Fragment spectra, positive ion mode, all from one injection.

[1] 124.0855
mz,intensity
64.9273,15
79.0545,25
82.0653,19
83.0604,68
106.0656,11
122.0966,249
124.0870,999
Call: Small ions: 83.0604 C4H7N2+, 82.0653 C5H8N+, 79.0545 C6H7+. It comes off at 21.4 min.

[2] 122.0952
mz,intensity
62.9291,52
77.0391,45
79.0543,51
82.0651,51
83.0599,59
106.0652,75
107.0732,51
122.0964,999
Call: Likely formula C8H11N ([M+H]+, ion C8H12N+). It comes off at 21.5 min.
Annotated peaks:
122.0964 = precursor
107.0732 = C7H9N+•
106.0652 = C7H8N+
82.0651 = C5H8N+
79.0543 = C6H7+
77.0391 = C6H5+
Structure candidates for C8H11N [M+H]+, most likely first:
2,5-Xylidine, Cc1ccc(C)c(N)c1: 0.16
2,3-Xylidine, Cc1cccc(N)c1C: 0.11
2,4-Dimethylaniline, Cc1ccc(N)c(C)c1: 0.07
N,N-Dimethylaniline, CN(C)c1ccccc1: 0.07
3,5-Xylidine, Cc1cc(C)cc(N)c1: 0.06
other: 0.53

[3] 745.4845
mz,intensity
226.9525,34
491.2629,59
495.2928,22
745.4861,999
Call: Tentative composition C41H70NaO10+. It comes off at 21.7 min.
Annotated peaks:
745.4861 = precursor
495.2928 = C25H44NaO8+

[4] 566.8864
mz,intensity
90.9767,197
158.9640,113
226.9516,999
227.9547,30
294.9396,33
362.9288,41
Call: Likely inorganic or metal-containing ion. It comes off at 21.9 min.

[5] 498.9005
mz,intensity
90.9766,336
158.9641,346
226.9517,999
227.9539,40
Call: Likely inorganic or metal-containing ion. It comes off at 21.9 min.

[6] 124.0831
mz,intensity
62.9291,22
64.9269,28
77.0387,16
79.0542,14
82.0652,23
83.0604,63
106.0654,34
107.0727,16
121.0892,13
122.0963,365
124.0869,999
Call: Not annotated. It comes off at 22.0 min.

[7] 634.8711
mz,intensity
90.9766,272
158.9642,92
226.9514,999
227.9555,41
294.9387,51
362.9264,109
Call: Likely inorganic or metal-containing ion. It comes off at 22.1 min.

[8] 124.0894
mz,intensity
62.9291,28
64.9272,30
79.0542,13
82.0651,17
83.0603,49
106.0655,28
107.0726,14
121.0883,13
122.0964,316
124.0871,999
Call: Unknown. It comes off at 22.2 min.

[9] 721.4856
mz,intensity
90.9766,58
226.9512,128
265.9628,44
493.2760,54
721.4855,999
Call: Tentative composition C39H70NaO10+. This scan alone may not settle the call. It comes off at 22.3 min.

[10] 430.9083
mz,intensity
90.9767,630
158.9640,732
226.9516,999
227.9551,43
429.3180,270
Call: Likely inorganic or metal-containing ion. It comes off at 22.3 min.

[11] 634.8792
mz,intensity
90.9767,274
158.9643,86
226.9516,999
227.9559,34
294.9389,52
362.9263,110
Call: Likely inorganic or metal-containing ion. It comes off at 22.4 min.

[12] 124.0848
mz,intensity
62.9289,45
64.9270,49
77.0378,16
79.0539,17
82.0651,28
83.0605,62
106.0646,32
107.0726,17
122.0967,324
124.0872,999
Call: Small ions: 79.0539 C6H7+. It comes off at 22.5 min.

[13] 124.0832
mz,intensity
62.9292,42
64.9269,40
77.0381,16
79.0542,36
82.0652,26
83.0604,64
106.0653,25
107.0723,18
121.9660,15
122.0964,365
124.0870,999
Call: Not annotated. It comes off at 22.5 min.

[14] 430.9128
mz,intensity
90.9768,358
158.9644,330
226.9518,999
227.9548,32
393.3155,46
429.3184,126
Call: Likely inorganic or metal-containing ion. It comes off at 22.5 min.

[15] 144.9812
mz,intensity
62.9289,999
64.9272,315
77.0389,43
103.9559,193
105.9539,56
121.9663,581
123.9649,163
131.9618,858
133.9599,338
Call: Likely inorganic or metal-containing ion. It comes off at 22.6 min.

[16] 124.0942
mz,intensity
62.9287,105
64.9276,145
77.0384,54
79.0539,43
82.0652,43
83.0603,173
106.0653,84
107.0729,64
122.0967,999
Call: Unassigned. It comes off at 22.7 min.

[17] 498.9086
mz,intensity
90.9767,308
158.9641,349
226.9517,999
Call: Likely inorganic or metal-containing ion. It comes off at 22.7 min.

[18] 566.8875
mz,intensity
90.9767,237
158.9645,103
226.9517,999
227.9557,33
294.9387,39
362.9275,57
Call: Likely inorganic or metal-containing ion. It comes off at 22.8 min.

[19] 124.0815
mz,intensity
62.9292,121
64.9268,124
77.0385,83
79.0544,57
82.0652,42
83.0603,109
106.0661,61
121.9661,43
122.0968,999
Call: No annotation. It comes off at 22.8 min.

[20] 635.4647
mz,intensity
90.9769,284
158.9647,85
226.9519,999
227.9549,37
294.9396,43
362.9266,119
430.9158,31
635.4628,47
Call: Ion formula C39H64NaO5+; adduct and structure open. This scan alone may not settle the call. Much of the strong signal is not assigned to this ion. It comes off at 22.8 min.

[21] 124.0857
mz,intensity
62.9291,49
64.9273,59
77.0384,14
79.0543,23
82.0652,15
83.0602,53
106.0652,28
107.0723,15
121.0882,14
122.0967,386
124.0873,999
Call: Small ions: 83.0602 C4H7N2+, 79.0543 C6H7+. It comes off at 22.8 min.

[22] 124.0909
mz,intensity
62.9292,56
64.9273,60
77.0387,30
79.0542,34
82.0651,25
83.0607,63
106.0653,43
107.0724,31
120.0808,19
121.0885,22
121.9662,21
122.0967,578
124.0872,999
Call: Not annotated. It comes off at 23.0 min.

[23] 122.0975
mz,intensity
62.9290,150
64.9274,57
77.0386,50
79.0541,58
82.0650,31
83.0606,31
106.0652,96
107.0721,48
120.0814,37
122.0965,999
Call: Likely formula C8H11N ([M+H]+, ion C8H12N+). It comes off at 23.0 min.

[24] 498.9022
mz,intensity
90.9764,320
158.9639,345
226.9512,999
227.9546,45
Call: Likely inorganic or metal-containing ion. It comes off at 23.1 min.

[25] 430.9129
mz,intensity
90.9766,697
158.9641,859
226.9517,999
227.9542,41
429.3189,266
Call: Likely inorganic or metal-containing ion. It comes off at 23.2 min.

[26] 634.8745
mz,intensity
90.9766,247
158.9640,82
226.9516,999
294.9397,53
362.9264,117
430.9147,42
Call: Likely inorganic or metal-containing ion. It comes off at 23.2 min.

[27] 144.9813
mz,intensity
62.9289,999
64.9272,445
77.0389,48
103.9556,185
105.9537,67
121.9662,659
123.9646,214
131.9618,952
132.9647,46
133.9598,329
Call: Likely inorganic or metal-containing ion. It comes off at 23.3 min.

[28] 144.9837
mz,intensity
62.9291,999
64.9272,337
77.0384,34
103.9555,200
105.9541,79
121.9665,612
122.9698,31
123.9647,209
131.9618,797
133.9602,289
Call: Likely inorganic or metal-containing ion. It comes off at 23.3 min.

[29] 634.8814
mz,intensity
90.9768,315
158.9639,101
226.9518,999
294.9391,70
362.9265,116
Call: Likely inorganic or metal-containing ion. It comes off at 23.4 min.

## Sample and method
Organism or sample type: Pseudo-nitzschia multistriata
Instrument: Bruker Daltonics maXis series
Material: cell pellet endo-metabolites
Medium: artificial sea water
Data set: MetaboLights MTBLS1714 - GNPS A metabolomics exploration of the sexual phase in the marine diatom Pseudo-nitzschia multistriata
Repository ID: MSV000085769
